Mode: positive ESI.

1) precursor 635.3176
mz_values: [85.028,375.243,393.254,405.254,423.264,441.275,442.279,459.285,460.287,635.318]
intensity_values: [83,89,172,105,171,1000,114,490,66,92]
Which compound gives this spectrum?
Neutral losses: C6H8O6 to 459.285. By mass alone: 85.028 C4H5O2+. Retention 3.7 min.

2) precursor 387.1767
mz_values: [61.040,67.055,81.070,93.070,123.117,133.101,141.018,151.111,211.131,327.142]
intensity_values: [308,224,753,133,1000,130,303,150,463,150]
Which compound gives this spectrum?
By mass alone: 133.101 C10H13+, 123.117 C9H15+, 93.070 C7H9+, 81.070 C6H9+, 67.055 C5H7+. Retention 3.8 min.

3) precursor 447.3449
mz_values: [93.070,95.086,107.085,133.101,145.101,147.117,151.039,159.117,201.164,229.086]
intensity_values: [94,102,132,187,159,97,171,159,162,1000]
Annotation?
By mass alone: 159.117 C12H15+, 145.101 C11H13+, 133.101 C10H13+, 107.085 C8H11+, 95.086 C7H11+. Ranked ion formulas (unconfirmed): C28H47O4+ (93% of fragment height). Retention 3.7 min.

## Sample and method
Source: Homo sapiens
Acquired on: Q Exactive
Method: C18 RP-UHPLC, positive mode, Q Exactive
Material: urine
Project: IIN - Seed Urine Data
Accession: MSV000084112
